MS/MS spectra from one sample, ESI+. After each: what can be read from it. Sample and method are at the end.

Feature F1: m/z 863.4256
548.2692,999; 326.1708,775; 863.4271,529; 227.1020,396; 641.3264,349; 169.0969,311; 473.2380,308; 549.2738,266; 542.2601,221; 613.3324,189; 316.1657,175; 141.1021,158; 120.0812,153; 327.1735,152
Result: Small ions: 120.0812 C8H10N+. Commonly read as 120.0812 (phenylalanine immonium), though other structures fit. tR 5.0 min.

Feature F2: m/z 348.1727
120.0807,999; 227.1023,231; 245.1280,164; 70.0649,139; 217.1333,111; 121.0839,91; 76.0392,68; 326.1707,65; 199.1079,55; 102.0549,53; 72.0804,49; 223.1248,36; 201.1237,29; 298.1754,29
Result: Small ions: 120.0807 C8H10N+, 102.0549 C4H8NO2+, 76.0392 C2H6NO2+, 70.0649 C4H8N+. Commonly read as 120.0807 (phenylalanine immonium), though other structures fit. tR 4.8 min.

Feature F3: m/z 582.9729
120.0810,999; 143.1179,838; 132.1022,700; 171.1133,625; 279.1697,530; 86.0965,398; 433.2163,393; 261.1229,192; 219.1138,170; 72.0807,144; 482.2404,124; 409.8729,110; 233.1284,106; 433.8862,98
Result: Small ions: 120.0810 C8H10N+, 86.0965 C5H12N+, 72.0807 C4H10N+. Commonly read as 120.0810 (phenylalanine immonium), 86.0965 (leucine or isoleucine immonium), though other structures fit. tR 5.0 min.

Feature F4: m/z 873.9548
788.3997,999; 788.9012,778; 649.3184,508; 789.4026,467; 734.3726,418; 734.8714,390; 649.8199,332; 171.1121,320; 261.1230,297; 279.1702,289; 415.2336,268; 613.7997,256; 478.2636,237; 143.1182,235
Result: Not annotated. tR 5.0 min.

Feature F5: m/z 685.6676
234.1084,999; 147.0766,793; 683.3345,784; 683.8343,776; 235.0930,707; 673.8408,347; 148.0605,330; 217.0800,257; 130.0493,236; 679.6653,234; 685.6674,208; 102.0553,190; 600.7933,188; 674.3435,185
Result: Small ions: 147.0766 C5H11N2O3+, 102.0553 C4H8NO2+. tR 4.4 min.

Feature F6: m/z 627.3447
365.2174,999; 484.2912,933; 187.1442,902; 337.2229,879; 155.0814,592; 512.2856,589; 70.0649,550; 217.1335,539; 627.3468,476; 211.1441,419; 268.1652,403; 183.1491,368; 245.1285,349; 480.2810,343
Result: Small ions: 70.0649 C4H8N+. Commonly read as 70.0649 (proline immonium), though other structures fit. tR 4.6 min.

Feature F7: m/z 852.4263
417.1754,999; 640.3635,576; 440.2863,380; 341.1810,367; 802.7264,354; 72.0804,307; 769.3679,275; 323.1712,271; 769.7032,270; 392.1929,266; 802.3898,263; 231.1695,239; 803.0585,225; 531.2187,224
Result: Small ions: 72.0804 C4H10N+. tR 4.8 min.

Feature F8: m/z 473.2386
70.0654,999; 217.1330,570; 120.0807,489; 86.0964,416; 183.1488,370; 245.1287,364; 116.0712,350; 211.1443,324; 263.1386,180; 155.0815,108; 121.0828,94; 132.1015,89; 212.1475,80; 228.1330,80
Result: Ion C24H33N4O6+, likely [M+H]+ of C24H32N4O6; structure open. (p = 0.75). tR 4.8 min.
Peak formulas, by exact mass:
  70.0654 C4H8N+
  86.0964 C5H12N+
  116.0712 C5H10NO2+
  120.0807 C8H10N+
  132.1015 C6H14NO2+
  155.0815 C7H11N2O2+
  183.1488 C10H19N2O+
  211.1443 C11H19N2O2+
  217.1330 C13H17N2O+
  245.1287 C14H17N2O2+
  263.1386 C14H19N2O3+

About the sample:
Species: Penicillium solitum
Mass spectrometer: impact
Run details: strain: 12; medium: cheese curd agar; treatment: monoculture (no partner)
Project: Fungi IKproject pooledbiologicalreplicates MS2
